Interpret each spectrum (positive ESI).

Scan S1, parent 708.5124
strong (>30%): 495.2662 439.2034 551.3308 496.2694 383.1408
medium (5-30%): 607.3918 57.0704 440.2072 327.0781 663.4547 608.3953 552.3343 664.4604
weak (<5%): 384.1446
Mass differences fit C2H7N to 663.4547. Small ions: 57.0704 C4H9+. Candidate ion formulas, none certain: C44H71NO4P+, score 0.16. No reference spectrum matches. Eluted at 453 s.

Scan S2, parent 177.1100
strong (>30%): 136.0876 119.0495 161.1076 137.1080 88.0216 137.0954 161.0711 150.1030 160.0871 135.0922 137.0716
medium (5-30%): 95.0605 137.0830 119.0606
Small ions: 95.0605 C5H7N2+. Formula: undetermined. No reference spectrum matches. Eluted at 454 s.

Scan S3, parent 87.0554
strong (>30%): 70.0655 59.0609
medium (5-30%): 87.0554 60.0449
Likely formula C3H6N2O ([M+H]+, ion C3H7N2O+). Eluted at 458 s.

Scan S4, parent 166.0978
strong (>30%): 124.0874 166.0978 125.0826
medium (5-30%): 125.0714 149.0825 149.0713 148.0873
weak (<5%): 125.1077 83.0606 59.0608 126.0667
Likely formula C8H11N3O ([M+H]+, ion C8H12N3O+). Eluted at 458 s.
Possible structures for C8H11N3O [M+H]+ (probability): N-(2,5-dimethylpyrimidin-4-yl)acetamide, CC(=O)Nc1nc(C)ncc1C (in silico): 9% | CC(=O)Nc1cnc(C)nc1C (in silico): 4% | CC(=O)Nc1nc(C)cnc1C (in silico): 4% | other: 83%
Assigned peaks: 59.0608 C2H7N2+ | 83.0606 C4H7N2+ | 124.0874 C6H10N3+ | 125.0714 C6H9N2O+ | 126.0667 C5H8N3O+ | 148.0873 C8H10N3+ | 149.0713 C8H9N2O+ | 166.0978 C8H12N3O+ (precursor)

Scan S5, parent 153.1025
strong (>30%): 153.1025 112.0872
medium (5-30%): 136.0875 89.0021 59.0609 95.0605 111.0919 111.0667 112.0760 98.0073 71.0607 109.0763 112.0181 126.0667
Best ion formula, uncertain: C8H13N2O+. Eluted at 458 s.

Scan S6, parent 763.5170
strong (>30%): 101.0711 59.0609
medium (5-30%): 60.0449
Small ions: 101.0711 C4H9N2O+, 60.0449 C2H6NO+, 59.0609 C2H7N2+. Formula: undetermined. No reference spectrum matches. Eluted at 458 s.

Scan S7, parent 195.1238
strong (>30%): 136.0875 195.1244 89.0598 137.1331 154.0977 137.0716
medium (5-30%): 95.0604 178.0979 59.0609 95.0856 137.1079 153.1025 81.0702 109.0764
Mass differences fit NH3 to 178.0979. Small ions: 154.0977 C7H12N3O+, 153.1025 C8H13N2O+, 137.1079 C8H13N2+, 137.0716 C7H9N2O+, 136.0875 C7H10N3+, 109.0764 C6H9N2+, 95.0604 C5H7N2+, 89.0598 C4H9O2+, 59.0609 C2H7N2+. Formula: undetermined. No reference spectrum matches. Eluted at 460 s.

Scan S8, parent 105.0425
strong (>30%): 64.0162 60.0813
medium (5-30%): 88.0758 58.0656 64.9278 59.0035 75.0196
Best ion formula, uncertain: C4H6N2Na+. This ion alone may not settle the call. Eluted at 461 s.
Assigned peaks: 64.0162 C2H3NNa+

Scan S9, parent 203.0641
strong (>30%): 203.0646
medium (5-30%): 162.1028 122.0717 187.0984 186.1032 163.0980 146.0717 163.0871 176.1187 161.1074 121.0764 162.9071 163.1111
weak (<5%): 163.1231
Formula: undetermined. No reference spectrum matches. Eluted at 461 s.

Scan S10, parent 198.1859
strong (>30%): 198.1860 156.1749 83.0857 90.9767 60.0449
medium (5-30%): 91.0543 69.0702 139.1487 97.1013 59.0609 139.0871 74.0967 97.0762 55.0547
Best ion formula, uncertain: C12H24NO+. Eluted at 462 s.
Assigned peaks: 55.0547 C4H7+ | 60.0449 C2H6NO+ | 69.0702 C5H9+ | 74.0967 C4H12N+ | 83.0857 C6H11+ | 91.0543 C7H7+ | 97.1013 C7H13+ | 139.1487 C10H19+ | 156.1749 C10H22N+ | 198.1860 C12H24NO+ (precursor)

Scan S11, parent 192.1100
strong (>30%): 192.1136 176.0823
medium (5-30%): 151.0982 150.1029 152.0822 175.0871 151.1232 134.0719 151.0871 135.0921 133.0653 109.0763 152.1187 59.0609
Small ions: 152.1187 C8H14N3+, 109.0763 C6H9N2+, 59.0609 C2H7N2+. Formula: undetermined. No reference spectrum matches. Eluted at 463 s.

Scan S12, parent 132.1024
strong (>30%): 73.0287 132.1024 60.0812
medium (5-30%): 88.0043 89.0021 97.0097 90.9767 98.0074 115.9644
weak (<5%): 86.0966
[M]+ of C6H14NO2; best candidate, uncertain: 2-formyloxyethyl(trimethyl)azanium, C[N+](C)(C)CCOC=O. Likely class: Organonitrogen compounds. Eluted at 463 s.
Possible structures for C6H14NO2 [M]+ (probability): 2-formyloxyethyl(trimethyl)azanium, C[N+](C)(C)CCOC=O: 53% | other: 47%
Assigned peaks: 60.0812 C3H10N+ | 73.0287 C3H5O2+ | 86.0966 C5H12N+ | 132.1024 C6H14NO2+ (precursor)

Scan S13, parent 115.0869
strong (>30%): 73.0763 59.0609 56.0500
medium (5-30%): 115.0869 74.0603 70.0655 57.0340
Likely formula C5H10N2O ([M+H]+, ion C5H11N2O+). Eluted at 463 s.
Possible structures for C5H10N2O [M+H]+ (probability): N-(1-aminopropylidene)acetamide, CCC(N)=NC(C)=O: 12% | N-ethanimidoyl-N-methylacetamide, CC(=N)N(C)C(C)=O: 5% | other: 83%
Assigned peaks: 56.0500 C3H6N+ | 57.0340 C3H5O+ | 59.0609 C2H7N2+ | 70.0655 C4H8N+ | 73.0763 C3H9N2+ | 74.0603 C3H8NO+ | 115.0869 C5H11N2O+ (precursor)

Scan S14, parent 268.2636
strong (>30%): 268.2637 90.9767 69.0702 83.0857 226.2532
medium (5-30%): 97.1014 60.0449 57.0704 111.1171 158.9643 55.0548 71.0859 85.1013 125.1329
Best ion formula, uncertain: C17H34NO+. Eluted at 464 s.
Possible structures for C17H33NO [M+H]+ (probability): N-[(E)-pentadec-2-enyl]acetamide, CCCCCCCCCCCCC=CCNC(C)=O: 37% | other: 63%
Assigned peaks: 55.0548 C4H7+ | 57.0704 C4H9+ | 60.0449 C2H6NO+ | 69.0702 C5H9+ | 71.0859 C5H11+ | 83.0857 C6H11+ | 85.1013 C6H13+ | 97.1014 C7H13+ | 111.1171 C8H15+ | 125.1329 C9H17+ | 226.2532 C15H32N+ | 268.2637 C17H34NO+ (precursor)

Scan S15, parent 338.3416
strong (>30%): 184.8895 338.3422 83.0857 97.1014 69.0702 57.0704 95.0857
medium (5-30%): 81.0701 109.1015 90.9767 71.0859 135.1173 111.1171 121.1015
Composition C22H44NO+; not identified further. Eluted at 464 s.
Assigned peaks: 57.0704 C4H9+ | 69.0702 C5H9+ | 71.0859 C5H11+ | 81.0701 C6H9+ | 83.0857 C6H11+ | 95.0857 C7H11+ | 97.1014 C7H13+ | 109.1015 C8H13+ | 111.1171 C8H15+ | 121.1015 C9H13+ | 135.1173 C10H15+ | 338.3422 C22H44NO+ (precursor)

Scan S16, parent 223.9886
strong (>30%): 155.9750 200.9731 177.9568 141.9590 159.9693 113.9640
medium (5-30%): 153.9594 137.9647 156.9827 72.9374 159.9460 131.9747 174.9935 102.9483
Likely inorganic or metal-containing ion. Eluted at 464 s.

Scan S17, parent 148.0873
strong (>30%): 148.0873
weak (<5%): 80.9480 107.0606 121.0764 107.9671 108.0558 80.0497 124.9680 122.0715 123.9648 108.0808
Best ion formula, uncertain: C8H10N3+. Eluted at 464 s.
Assigned peaks: 80.0497 C5H6N+ | 107.0606 C6H7N2+ | 108.0558 C5H6N3+ | 108.0808 C7H10N+ | 121.0764 C7H9N2+ | 122.0715 C6H8N3+ | 148.0873 C8H10N3+ (precursor)

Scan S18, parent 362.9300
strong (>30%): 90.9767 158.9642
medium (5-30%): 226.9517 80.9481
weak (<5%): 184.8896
Reads as salt cluster ion (C2H9O10SNa6+). Eluted at 464 s.

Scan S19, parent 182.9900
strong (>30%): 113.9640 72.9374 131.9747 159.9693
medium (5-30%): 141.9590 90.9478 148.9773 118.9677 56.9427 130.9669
Likely inorganic or metal-containing ion. Eluted at 465 s.

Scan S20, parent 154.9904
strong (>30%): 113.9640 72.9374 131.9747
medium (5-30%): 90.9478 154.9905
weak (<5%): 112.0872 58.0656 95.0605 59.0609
Likely inorganic or metal-containing ion. Eluted at 466 s.

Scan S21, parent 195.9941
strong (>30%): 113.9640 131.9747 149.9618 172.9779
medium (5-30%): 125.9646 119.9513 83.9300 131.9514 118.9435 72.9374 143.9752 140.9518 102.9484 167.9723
Likely inorganic or metal-containing ion. Eluted at 466 s.

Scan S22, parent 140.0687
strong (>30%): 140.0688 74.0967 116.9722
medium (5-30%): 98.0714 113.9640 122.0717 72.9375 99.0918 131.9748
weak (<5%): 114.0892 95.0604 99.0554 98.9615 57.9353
Small ions: 99.0554 C4H7N2O+, 98.0714 C4H8N3+, 95.0604 C5H7N2+. Formula: undetermined. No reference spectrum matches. Eluted at 466 s.

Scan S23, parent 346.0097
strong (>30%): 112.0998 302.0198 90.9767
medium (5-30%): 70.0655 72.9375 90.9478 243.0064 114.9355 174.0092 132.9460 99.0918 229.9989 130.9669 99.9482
Reads as iron adduct ion (FeC10H14N2O8+). Eluted at 467 s.

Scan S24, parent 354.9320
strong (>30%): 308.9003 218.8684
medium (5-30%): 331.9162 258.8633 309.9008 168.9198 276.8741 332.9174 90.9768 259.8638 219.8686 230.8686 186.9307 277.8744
Likely inorganic or metal-containing ion. Eluted at 467 s.

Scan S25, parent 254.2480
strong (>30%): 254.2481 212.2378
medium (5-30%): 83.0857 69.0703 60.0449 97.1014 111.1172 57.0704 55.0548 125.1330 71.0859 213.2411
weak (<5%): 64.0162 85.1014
Likely formula C16H31NO ([M+H]+, ion C16H32NO+). Eluted at 467 s.
Assigned peaks: 55.0548 C4H7+ | 57.0704 C4H9+ | 60.0449 C2H6NO+ | 69.0703 C5H9+ | 71.0859 C5H11+ | 83.0857 C6H11+ | 85.1014 C6H13+ | 97.1014 C7H13+ | 111.1172 C8H15+ | 125.1330 C9H17+ | 212.2378 C14H30N+ | 254.2481 C16H32NO+ (precursor)

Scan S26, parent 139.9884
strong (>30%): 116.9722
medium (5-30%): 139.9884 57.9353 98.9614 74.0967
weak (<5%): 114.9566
Likely inorganic or metal-containing ion. Eluted at 467 s.

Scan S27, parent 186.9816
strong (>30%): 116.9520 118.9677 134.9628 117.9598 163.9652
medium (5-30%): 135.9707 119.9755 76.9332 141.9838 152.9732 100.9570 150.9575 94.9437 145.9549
Likely inorganic or metal-containing ion. Eluted at 467 s.

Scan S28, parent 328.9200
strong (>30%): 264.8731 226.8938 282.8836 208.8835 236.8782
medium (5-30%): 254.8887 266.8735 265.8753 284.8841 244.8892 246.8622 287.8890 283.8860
Likely inorganic or metal-containing ion. Eluted at 468 s.

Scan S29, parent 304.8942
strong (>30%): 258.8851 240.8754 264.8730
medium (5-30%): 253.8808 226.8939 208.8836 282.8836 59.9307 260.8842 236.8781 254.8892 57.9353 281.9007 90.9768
Likely inorganic or metal-containing ion. Eluted at 468 s.

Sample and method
Source: Mus musculus
MS platform: Q Exactive
Time: 10 weeks
Material: blood plasma
Data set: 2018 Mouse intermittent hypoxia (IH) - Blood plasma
Keywords: intermittent hypoxia, Blood plasma
